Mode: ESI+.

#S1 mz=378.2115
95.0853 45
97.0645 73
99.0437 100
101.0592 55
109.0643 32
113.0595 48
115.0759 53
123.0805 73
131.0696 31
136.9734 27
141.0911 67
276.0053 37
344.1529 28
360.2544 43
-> Best ion formula, uncertain: C17H32NO8+. A better scan would help confirm this. RT 22.1 min.
Assigned peaks: 95.0853: C7H11+; 97.0645: C6H9O+; 99.0437: C5H7O2+; 101.0592: C5H9O2+; 109.0643: C7H9O+; 113.0595: C6H9O2+; 115.0759: C6H11O2+; 123.0805: C8H11O+; 131.0696: C6H11O3+; 141.0911: C8H13O2+

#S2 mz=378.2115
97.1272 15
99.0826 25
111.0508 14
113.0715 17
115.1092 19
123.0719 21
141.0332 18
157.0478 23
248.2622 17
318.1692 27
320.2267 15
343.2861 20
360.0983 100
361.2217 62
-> Best ion formula, uncertain: C17H32NO8+. A better scan would help confirm this. Some main peaks are unassigned, so the spectrum may be mixed. RT 22.1 min.

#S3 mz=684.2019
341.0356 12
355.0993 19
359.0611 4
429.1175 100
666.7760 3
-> Reads as siloxane background ion. A better scan would help confirm this. RT 22.2 min.

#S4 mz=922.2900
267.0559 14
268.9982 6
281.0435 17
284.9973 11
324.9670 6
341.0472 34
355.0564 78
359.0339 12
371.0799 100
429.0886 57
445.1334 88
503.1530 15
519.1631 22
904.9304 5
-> Reads as siloxane background ion. A better scan would help confirm this. RT 22.4 min.

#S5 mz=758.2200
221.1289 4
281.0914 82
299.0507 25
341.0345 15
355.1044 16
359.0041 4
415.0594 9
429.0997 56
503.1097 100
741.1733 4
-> Reads as siloxane background ion. A better scan would help confirm this. RT 22.8 min.

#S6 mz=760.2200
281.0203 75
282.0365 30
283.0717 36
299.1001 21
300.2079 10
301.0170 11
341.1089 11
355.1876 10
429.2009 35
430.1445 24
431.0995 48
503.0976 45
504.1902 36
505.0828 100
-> Reads as siloxane background ion. A better scan would help confirm this. RT 22.9 min.

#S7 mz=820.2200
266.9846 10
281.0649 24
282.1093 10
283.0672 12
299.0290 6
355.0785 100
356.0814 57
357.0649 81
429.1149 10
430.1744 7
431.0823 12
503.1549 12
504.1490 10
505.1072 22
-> Reads as siloxane background ion. A better scan would help confirm this. RT 23.3 min.

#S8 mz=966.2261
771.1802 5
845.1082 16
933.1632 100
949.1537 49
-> Reads as siloxane background ion. A better scan would help confirm this. RT 23.3 min.

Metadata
Instrument: LTQ Velos ETD
Method: LC-MS/MS lipidomics, positive mode
Run type: blank
Project: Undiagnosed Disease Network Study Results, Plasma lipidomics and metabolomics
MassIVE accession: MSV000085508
